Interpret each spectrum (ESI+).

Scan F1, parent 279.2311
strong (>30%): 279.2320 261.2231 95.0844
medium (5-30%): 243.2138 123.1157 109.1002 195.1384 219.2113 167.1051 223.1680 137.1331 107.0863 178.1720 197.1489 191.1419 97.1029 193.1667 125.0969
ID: The ion is C18H31O2+. Retention time: 7.1 min.
Peak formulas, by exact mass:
- 95.0844 = C7H11+
- 107.0863 = C8H11+
- 109.1002 = C8H13+
- 123.1157 = C9H15+
- 125.0969 = C8H13O+
- 137.1331 = C10H17+
- 167.1051 = C10H15O2+
- 191.1419 = C13H19O+ (loss of C5H12O)
- 195.1384 = C12H19O2+ (loss of C6H12)
- 219.2113 = C16H27+ (loss of C2H4O2)
- 223.1680 = C14H23O2+ (loss of C4H8)
- 279.2320 = C18H31O2+ precursor

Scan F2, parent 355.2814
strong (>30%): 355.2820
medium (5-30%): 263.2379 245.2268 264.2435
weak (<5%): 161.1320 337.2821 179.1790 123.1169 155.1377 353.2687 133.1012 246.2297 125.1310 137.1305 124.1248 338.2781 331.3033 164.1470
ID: A weak lead: MG 18:2, C21H38O4, [M+H]+. Retention time: 7.1 min.
Peak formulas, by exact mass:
- 123.1169 = C9H15+
- 125.1310 = C9H17+
- 133.1012 = C10H13+
- 161.1320 = C12H17+
- 179.1790 = C13H23+
- 245.2268 = C18H29+
- 263.2379 = C18H31O+ (loss of C3H8O3)
- 355.2820 = C21H39O4+ precursor

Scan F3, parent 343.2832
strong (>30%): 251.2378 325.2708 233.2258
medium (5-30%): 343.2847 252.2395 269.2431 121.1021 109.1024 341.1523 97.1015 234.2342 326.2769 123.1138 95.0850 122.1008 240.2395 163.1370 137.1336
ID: Ion C20H39O4+, likely [M+H]+ of C20H38O4; structure open. Retention time: 7.1 min.
Peak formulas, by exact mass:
- 95.0850 = C7H11+
- 97.1015 = C7H13+
- 121.1021 = C9H13+
- 137.1336 = C10H17+
- 233.2258 = C17H29+
- 251.2378 = C17H31O+ (loss of C3H8O3)
- 325.2708 = C20H37O3+ (loss of H2O)
- 343.2847 = C20H39O4+ precursor

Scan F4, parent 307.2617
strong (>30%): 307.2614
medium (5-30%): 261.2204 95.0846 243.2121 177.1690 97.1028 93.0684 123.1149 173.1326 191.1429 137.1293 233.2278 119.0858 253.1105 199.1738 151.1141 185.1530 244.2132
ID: Ion C20H35O2+, likely [M+H]+ of C20H34O2; structure open. Retention time: 7.1 min.

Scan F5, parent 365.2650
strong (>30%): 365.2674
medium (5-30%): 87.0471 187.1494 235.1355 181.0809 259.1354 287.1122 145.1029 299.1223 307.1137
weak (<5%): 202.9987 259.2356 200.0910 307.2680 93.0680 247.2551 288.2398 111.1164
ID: Ion formula probably C22H37O4+. This scan alone may not settle the call. Retention time: 7.1 min.

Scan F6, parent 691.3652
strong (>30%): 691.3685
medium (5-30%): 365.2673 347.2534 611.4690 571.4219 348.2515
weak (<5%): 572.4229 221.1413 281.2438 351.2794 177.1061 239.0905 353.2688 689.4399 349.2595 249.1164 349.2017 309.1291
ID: Ion formula probably C35H56NaO12+. This scan alone may not settle the call. Retention time: 7.2 min.

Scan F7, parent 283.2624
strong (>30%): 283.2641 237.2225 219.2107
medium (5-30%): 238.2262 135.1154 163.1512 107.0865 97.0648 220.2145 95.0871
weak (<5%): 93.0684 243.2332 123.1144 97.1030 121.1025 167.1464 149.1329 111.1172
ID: Ion C18H35O2+, likely [M+H]+ of C18H34O2; structure open. Retention time: 7.2 min.
Peak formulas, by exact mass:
- 93.0684 = C7H9+
- 97.0648 = C6H9O+
- 107.0865 = C8H11+
- 111.1172 = C8H15+
- 135.1154 = C10H15+
- 149.1329 = C11H17+
- 219.2107 = C16H27+ (loss of C2H8O2)
- 237.2225 = C16H29O+ (loss of C2H6O)
- 243.2332 = C15H31O2+ (loss of C3H4)
- 283.2641 = C18H35O2+ precursor

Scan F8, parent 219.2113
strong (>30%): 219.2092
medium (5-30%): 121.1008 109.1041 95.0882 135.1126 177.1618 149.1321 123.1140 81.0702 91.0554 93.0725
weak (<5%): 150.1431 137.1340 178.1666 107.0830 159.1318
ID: The ion is C16H27+. This scan alone may not settle the call. Retention time: 7.2 min.

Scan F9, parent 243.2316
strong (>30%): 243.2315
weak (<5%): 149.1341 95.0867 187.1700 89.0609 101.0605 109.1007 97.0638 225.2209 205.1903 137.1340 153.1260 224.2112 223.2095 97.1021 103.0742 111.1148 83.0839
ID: Ion C15H31O2+, likely [M+H]+ of C15H30O2; structure open. Likely class: Fatty Acyls. Retention time: 7.3 min.
Ranked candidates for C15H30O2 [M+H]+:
- Methyl tetradecanoate, CCCCCCCCCCCCCC(=O)OC 16%
- Pentadecanoic acid, CCCCCCCCCCCCCCC(=O)O 6%
- 9,11,11-trimethyldodecanoic acid, CC(CCCCCCCC(=O)O)CC(C)(C)C 5%
- 7,11-dimethyltridecanoic acid, CCC(C)CCCC(C)CCCCCC(=O)O 4%
- other 69%
Peak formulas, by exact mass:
- 95.0867 = C7H11+
- 97.0638 = C6H9O+
- 97.1021 = C7H13+
- 101.0605 = C5H9O2+
- 103.0742 = C5H11O2+
- 109.1007 = C8H13+
- 187.1700 = C11H23O2+ (loss of C4H8)
- 225.2209 = C15H29O+ (loss of H2O)
- 243.2315 = C15H31O2+ precursor

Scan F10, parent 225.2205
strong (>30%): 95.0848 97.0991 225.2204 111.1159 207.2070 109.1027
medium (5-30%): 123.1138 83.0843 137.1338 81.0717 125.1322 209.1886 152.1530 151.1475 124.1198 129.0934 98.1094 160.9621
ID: The ion is C15H29O+. This scan alone may not settle the call. Retention time: 7.3 min.

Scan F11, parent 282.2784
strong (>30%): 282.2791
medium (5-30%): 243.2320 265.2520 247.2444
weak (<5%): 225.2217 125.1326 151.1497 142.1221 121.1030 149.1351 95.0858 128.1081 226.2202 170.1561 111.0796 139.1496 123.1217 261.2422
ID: The ion is C18H36NO+. Retention time: 7.3 min.

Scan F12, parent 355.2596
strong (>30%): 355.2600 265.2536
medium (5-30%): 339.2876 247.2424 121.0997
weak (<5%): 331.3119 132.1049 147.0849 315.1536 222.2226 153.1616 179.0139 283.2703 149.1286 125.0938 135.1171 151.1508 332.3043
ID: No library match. No formula scored well. By mass alone: 135.1171 C10H15+. Retention time: 7.3 min.

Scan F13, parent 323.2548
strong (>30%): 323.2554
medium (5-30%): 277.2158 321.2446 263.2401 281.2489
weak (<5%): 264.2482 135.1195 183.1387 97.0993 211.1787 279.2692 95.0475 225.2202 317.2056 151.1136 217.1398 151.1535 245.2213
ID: The ion is C20H35O3+. This scan alone may not settle the call. Retention time: 7.3 min.

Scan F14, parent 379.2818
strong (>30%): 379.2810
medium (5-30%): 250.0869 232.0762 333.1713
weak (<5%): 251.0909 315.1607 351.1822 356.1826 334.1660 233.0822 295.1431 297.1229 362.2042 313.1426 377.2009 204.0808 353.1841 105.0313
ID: The ion is C21H40NaO4+. Another ion of the same compound would help confirm this. Retention time: 7.3 min.

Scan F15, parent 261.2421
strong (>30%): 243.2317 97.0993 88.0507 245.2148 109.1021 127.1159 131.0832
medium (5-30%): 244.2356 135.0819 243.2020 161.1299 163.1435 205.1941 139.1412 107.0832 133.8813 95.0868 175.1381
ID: Ion formula probably C15H33O3+. Retention time: 7.4 min.

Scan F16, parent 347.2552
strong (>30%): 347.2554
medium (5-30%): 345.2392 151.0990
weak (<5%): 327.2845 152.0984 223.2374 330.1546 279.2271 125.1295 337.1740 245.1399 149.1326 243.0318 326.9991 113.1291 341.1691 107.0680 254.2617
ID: The ion is C20H36NaO3+. Another ion of the same compound would help confirm this. Retention time: 7.4 min.

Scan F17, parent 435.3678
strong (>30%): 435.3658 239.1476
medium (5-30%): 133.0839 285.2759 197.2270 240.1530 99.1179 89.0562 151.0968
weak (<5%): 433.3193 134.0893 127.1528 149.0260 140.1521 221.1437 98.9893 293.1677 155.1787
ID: Ion C24H51O6+, likely [M+H]+ of C24H50O6; structure open. Retention time: 7.4 min.

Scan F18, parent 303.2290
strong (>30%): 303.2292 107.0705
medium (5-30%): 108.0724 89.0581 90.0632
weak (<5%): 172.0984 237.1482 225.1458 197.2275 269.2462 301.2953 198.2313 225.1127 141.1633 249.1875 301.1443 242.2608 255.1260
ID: The ion is C18H32NaO2+. Another ion of the same compound would help confirm this. Retention time: 7.5 min.

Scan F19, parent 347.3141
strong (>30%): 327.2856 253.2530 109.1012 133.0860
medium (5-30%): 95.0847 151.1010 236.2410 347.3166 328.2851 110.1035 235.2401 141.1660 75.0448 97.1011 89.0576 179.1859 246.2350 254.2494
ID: Ion formula probably C20H43O4+. This scan alone may not settle the call. Retention time: 7.5 min.

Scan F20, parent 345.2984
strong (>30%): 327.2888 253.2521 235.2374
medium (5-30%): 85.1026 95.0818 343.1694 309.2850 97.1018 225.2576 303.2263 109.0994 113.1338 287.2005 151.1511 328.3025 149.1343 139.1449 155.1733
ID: A weak lead: MG 17:0, C20H40O4, [M+H]+. Retention time: 7.5 min.
Peak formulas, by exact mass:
- 97.1018 = C7H13+
- 225.2576 = C16H33+
- 253.2521 = C17H33O+ (loss of C3H8O3)
- 327.2888 = C20H39O3+ (loss of H2O)

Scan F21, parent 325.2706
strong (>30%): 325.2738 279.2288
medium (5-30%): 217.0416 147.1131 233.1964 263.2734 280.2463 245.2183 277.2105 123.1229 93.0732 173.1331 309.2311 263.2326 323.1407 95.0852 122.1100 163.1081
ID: The ion is C20H37O3+. This scan alone may not settle the call. Retention time: 7.5 min.

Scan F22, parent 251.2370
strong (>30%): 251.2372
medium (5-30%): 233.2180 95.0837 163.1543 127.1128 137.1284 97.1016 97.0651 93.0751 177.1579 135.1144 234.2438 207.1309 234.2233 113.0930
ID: The ion is C17H31O+. This scan alone may not settle the call. Retention time: 7.5 min.

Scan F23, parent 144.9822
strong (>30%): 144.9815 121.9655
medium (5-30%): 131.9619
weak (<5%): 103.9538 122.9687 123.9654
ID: Reads as inorganic or metal-containing ion. Retention time: 7.5 min.

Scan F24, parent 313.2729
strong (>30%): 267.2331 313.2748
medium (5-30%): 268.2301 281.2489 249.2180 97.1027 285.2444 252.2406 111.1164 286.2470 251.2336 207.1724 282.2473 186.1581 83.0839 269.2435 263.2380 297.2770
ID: Ion formula probably C19H37O3+. Retention time: 7.5 min.
Peak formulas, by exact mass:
- 111.1164 = C8H15+
- 263.2380 = C18H31O+ (loss of CH6O2)
- 267.2331 = C17H31O2+ (loss of C2H6O)
- 281.2489 = C18H33O2+ (loss of CH4O)
- 313.2748 = C19H37O3+ precursor

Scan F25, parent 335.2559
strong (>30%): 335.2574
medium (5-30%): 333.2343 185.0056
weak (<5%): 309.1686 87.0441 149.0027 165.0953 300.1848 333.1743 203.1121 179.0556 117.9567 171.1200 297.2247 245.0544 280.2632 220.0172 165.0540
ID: Ion formula probably C21H35O3+. This scan alone may not settle the call. Retention time: 7.5 min.

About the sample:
Organism: Homo sapiens
MS platform: maXis
Preparation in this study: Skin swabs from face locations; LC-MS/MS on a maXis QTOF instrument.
Material: facial skin swab
Treatment: Colgate facial cleanser
Time: day 14, 88 hours after use
Project: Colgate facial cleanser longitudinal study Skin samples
